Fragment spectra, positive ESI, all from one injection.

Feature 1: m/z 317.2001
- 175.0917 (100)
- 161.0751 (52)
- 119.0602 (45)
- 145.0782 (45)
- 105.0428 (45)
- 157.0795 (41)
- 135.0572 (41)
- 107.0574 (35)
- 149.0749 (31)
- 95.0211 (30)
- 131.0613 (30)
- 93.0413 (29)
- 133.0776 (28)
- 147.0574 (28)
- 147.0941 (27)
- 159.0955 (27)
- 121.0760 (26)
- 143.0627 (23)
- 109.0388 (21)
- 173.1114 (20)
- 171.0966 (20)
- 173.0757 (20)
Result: Low-mass fragments fit 119.0602 C7H7N2+. Eluted at 1.0 min.

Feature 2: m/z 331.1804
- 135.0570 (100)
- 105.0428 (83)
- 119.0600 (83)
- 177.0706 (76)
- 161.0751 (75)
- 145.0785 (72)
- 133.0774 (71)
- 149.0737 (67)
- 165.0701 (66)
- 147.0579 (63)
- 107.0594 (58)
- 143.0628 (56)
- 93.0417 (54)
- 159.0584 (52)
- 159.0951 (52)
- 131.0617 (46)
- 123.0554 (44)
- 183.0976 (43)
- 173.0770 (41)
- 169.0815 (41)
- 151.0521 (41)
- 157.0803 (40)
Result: Low-mass fragments fit 123.0554 C6H7N2O+, 119.0600 C7H7N2+. Eluted at 1.0 min.

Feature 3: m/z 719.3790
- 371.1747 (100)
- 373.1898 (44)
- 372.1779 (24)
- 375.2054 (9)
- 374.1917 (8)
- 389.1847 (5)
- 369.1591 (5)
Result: Tentative formulas, best first: C34H59N2O12S+ 0.18. Eluted at 1.0 min.

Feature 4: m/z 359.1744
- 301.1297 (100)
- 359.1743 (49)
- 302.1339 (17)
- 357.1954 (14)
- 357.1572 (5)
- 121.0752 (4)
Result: Likely metal adduct ion. Eluted at 1.1 min.

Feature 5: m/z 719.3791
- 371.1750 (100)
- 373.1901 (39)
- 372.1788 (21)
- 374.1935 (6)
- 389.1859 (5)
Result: Tentative formulas, best first: C34H59N2O12S+ 0.25. Eluted at 1.0 min.

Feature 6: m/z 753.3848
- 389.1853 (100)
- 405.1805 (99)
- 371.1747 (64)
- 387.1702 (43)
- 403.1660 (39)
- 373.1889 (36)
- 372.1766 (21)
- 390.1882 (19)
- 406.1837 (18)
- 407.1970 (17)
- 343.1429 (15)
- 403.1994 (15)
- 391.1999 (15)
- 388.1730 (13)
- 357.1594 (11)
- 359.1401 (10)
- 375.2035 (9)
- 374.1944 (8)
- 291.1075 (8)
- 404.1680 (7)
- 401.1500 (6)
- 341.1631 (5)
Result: Tentative formulas, best first: C34H61N2O14S+ 0.20. Eluted at 1.0 min.

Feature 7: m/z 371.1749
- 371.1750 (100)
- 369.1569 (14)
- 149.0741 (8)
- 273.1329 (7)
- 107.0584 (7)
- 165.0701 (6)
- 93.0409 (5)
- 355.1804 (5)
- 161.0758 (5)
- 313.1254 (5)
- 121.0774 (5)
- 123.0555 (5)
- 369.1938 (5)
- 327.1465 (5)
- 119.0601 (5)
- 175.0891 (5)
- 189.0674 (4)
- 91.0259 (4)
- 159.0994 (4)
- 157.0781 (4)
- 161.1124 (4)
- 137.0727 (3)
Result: Low-mass fragments fit 123.0555 C6H7N2O+, 119.0601 C7H7N2+. Eluted at 1.1 min.

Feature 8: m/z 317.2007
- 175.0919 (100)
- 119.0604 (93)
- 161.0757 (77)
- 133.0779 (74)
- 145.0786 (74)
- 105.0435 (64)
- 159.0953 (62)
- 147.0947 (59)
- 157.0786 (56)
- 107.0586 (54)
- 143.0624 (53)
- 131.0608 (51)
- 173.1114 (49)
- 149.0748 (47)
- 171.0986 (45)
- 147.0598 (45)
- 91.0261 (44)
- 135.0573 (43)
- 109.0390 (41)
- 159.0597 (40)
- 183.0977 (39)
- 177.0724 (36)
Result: Low-mass fragments fit 119.0604 C7H7N2+. Eluted at 1.1 min.

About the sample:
Species: Sarcophyton glaucum
Instrument: maXis
Strain: S. glaucum clade D
Setting: Neco Channel
Latitude and longitude as deposited: 7.21 N, 134.38 E
Method: C18 reverse phase, ESI positive, maXis
Material: soft coral crude extract
Extract: dichloromethane-methanol (1:1)
Title: Sarcophyton coral samples from Palau
